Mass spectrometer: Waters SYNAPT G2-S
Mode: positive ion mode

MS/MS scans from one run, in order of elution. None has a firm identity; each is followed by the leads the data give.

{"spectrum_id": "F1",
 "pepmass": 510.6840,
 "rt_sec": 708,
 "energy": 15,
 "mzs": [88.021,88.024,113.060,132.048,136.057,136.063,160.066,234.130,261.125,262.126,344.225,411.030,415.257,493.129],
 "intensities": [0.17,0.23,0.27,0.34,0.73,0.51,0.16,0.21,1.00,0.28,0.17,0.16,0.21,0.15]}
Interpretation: Likely multiply charged ion. Another ion of the same compound would help confirm this.

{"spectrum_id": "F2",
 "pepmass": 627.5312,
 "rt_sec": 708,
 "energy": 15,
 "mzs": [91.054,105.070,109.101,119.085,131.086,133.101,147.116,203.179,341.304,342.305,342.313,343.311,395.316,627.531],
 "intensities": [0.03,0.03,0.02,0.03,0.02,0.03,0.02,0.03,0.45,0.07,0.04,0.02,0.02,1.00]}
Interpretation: Tentative composition C41H71O4+.
Fragment ions: 627.531 = C41H71O4+ (precursor) | 395.316 = C24H43O4+ | 341.304 = C21H41O3+ | 203.179 = C15H23+ | 147.116 = C11H15+ | 133.101 = C10H13+ | 131.086 = C10H11+ | 119.085 = C9H11+ | 109.101 = C8H13+ | 105.070 = C8H9+ | 91.054 = C7H7+

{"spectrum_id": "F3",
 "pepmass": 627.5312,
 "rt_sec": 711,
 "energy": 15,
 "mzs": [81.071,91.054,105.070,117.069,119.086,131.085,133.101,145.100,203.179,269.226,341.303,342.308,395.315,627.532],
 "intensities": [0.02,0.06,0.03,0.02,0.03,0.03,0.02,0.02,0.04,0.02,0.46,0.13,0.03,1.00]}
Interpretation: Tentative composition C41H71O4+.
Fragment ions: 627.532 = C41H71O4+ (precursor) | 395.315 = C24H43O4+ | 341.303 = C21H41O3+ | 269.226 = C20H29+ | 203.179 = C15H23+ | 145.100 = C11H13+ | 133.101 = C10H13+ | 131.085 = C10H11+ | 119.086 = C9H11+ | 117.069 = C9H9+ | 105.070 = C8H9+ | 91.054 = C7H7+ | 81.071 = C6H9+

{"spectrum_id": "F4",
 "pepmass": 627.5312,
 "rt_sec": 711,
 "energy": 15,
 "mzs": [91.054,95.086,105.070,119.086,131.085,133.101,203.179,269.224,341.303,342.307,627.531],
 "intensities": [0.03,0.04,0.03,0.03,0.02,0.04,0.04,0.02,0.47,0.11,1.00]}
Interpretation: Tentative composition C41H71O4+.
Fragment ions: 627.531 = C41H71O4+ (precursor) | 341.303 = C21H41O3+ | 269.224 = C20H29+ | 203.179 = C15H23+ | 133.101 = C10H13+ | 131.085 = C10H11+ | 119.086 = C9H11+ | 105.070 = C8H9+ | 95.086 = C7H11+ | 91.054 = C7H7+

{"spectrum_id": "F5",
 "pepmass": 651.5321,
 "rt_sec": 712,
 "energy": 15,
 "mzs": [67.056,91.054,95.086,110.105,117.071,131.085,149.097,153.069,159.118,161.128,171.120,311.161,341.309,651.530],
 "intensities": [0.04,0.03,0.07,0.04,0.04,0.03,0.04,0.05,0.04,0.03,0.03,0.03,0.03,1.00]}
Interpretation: Tentative composition C43H71O4+. This spectrum alone may not be enough to confirm it.

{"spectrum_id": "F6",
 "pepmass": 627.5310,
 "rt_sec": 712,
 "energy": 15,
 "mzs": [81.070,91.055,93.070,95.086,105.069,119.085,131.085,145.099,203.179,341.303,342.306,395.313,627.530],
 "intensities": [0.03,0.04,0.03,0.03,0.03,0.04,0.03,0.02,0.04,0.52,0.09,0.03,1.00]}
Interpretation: Tentative composition C41H71O4+.
Fragment ions: 627.530 = C41H71O4+ (precursor) | 395.313 = C24H43O4+ | 341.303 = C21H41O3+ | 203.179 = C15H23+ | 145.099 = C11H13+ | 131.085 = C10H11+ | 119.085 = C9H11+ | 105.069 = C8H9+ | 95.086 = C7H11+ | 93.070 = C7H9+ | 91.055 = C7H7+ | 81.070 = C6H9+

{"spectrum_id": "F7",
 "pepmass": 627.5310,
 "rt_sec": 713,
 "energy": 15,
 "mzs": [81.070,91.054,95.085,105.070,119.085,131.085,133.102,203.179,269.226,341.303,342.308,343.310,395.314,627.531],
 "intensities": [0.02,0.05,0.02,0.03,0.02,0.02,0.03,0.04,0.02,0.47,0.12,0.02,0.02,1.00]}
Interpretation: Tentative composition C41H71O4+.
Fragment ions: 627.531 = C41H71O4+ (precursor) | 395.314 = C24H43O4+ | 341.303 = C21H41O3+ | 269.226 = C20H29+ | 203.179 = C15H23+ | 133.102 = C10H13+ | 131.085 = C10H11+ | 119.085 = C9H11+ | 105.070 = C8H9+ | 95.085 = C7H11+ | 91.054 = C7H7+ | 81.070 = C6H9+

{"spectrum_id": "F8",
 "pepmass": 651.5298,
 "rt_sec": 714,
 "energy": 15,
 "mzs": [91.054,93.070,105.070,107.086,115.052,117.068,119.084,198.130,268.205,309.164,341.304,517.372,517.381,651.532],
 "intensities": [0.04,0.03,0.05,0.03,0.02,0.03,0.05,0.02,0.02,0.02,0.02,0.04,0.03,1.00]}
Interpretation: Formula: undetermined. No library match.

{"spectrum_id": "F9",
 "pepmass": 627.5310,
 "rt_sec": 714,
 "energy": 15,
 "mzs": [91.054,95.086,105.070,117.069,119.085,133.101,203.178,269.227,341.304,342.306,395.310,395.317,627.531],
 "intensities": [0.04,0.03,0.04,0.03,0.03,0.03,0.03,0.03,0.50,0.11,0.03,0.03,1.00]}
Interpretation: Tentative composition C41H71O4+.
Fragment ions: 627.531 = C41H71O4+ (precursor) | 395.317 = C24H43O4+ | 395.310 = C24H43O4+ | 341.304 = C21H41O3+ | 269.227 = C20H29+ | 203.178 = C15H23+ | 133.101 = C10H13+ | 119.085 = C9H11+ | 117.069 = C9H9+ | 105.070 = C8H9+ | 95.086 = C7H11+ | 91.054 = C7H7+

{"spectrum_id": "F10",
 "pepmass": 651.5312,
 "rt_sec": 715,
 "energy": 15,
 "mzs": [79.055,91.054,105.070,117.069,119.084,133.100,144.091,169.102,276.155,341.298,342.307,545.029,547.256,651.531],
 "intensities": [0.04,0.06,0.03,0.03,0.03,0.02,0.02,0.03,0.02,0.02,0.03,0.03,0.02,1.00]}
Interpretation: Formula: undetermined. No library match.

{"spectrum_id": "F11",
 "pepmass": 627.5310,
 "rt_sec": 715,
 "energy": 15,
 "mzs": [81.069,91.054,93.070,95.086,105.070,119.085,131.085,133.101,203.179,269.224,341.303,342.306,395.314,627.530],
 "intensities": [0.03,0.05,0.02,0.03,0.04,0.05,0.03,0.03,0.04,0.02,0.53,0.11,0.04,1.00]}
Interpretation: Tentative composition C41H71O4+.
Fragment ions: 627.530 = C41H71O4+ (precursor) | 395.314 = C24H43O4+ | 341.303 = C21H41O3+ | 269.224 = C20H29+ | 203.179 = C15H23+ | 133.101 = C10H13+ | 131.085 = C10H11+ | 119.085 = C9H11+ | 105.070 = C8H9+ | 95.086 = C7H11+ | 93.070 = C7H9+ | 91.054 = C7H7+ | 81.069 = C6H9+

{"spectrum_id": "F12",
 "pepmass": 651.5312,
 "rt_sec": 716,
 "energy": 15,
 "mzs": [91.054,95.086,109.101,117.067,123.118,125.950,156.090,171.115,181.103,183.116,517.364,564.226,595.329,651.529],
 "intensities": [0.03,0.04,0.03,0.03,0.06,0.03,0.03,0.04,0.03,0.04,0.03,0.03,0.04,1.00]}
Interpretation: Formula: undetermined. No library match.

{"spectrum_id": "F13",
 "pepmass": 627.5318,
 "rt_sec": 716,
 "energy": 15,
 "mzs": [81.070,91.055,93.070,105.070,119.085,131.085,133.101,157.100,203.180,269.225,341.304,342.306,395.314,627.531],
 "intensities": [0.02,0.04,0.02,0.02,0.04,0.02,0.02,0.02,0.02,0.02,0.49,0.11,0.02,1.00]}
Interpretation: Tentative composition C41H71O4+.
Fragment ions: 627.531 = C41H71O4+ (precursor) | 395.314 = C24H43O4+ | 341.304 = C21H41O3+ | 269.225 = C20H29+ | 203.180 = C15H23+ | 157.100 = C12H13+ | 133.101 = C10H13+ | 131.085 = C10H11+ | 119.085 = C9H11+ | 105.070 = C8H9+ | 93.070 = C7H9+ | 91.055 = C7H7+ | 81.070 = C6H9+

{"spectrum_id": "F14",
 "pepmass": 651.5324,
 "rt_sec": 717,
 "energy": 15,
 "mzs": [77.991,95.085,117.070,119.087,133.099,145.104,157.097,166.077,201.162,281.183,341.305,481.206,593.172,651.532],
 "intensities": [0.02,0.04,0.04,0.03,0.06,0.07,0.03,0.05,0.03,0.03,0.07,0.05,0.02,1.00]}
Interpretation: Formula: undetermined. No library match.

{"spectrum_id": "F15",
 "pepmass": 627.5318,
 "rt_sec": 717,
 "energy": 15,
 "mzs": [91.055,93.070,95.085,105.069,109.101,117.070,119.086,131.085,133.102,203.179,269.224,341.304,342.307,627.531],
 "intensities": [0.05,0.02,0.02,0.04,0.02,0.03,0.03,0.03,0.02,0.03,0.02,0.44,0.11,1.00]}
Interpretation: Tentative composition C41H71O4+.
Fragment ions: 627.531 = C41H71O4+ (precursor) | 341.304 = C21H41O3+ | 269.224 = C20H29+ | 203.179 = C15H23+ | 133.102 = C10H13+ | 131.085 = C10H11+ | 119.086 = C9H11+ | 117.070 = C9H9+ | 109.101 = C8H13+ | 105.069 = C8H9+ | 95.085 = C7H11+ | 93.070 = C7H9+ | 91.055 = C7H7+
